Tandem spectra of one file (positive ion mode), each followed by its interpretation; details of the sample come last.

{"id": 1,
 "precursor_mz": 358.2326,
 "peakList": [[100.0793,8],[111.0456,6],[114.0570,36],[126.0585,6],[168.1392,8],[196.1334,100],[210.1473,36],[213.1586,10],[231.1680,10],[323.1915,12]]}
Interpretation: Ion C17H32N3O5+, likely [M+H]+ of C17H31N3O5; structure open. Eluted at 312 s.
Fragment ions: 210.1473 = C7H20N3O4+ | 196.1334 = C11H18NO2+ | 168.1392 = C10H18NO+ | 114.0570 = C5H8NO2+ | 111.0456 = C6H7O2+

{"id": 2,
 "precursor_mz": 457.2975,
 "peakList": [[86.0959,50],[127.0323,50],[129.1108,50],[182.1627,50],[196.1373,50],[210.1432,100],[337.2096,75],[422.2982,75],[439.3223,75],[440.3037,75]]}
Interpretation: Small ions: 86.0959 C5H12N+. Often a marker: 86.0959 (leucine or isoleucine immonium); isomers are possible. No formula scored well. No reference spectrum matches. Eluted at 312 s.

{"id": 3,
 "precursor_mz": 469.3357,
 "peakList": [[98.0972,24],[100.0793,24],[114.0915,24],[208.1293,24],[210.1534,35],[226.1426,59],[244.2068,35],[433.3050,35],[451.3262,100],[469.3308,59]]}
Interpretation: Small ions: 98.0972 C6H12N+. No formula scored well. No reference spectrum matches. Eluted at 312 s.

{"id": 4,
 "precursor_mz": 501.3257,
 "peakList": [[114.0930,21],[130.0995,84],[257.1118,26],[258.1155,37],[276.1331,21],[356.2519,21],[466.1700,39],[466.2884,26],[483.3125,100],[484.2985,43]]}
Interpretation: No formula scored well. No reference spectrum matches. Eluted at 312 s.

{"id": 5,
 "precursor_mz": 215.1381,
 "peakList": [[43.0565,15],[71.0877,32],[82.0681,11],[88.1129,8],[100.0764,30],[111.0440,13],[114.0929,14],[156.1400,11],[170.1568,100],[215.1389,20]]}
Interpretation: Tentative composition C10H19N2O3+. Much of the strong signal is not assigned to this ion. Eluted at 313 s.

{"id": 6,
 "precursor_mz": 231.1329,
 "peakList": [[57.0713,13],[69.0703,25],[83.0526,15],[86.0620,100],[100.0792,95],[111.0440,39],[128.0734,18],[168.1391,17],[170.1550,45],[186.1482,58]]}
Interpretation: Tentative composition C10H19N2O4+. Much of the strong signal is not assigned to this ion. Eluted at 313 s.

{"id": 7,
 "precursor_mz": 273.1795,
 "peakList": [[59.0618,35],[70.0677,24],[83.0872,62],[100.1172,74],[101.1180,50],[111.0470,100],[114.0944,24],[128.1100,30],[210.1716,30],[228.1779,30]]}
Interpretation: Small ions: 59.0618 C2H7N2+. No formula scored well. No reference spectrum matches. Eluted at 313 s.

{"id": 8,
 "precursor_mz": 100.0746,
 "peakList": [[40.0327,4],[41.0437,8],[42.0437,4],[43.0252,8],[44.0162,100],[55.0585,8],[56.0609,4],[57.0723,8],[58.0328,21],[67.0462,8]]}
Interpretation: The ion is C5H10NO+. Much of the strong signal is not assigned to this ion. Eluted at 313 s.

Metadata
Organism: Haliotis discus hannai
MS platform: ABI Sciex 5600 TripleTOF
Treatment: 31 °C acute heat for 3 hours
Method: positive ion mode, HILIC
Acclimation: 30 °C for 62 days
Material: hepatopancreas
Sample metadata: chromatography: HILIC; Acquity UPLC BEH Amide (100 x 2.1mm, 1.7µm); heat exposure: group H exposure to 31°C for 3hours
Data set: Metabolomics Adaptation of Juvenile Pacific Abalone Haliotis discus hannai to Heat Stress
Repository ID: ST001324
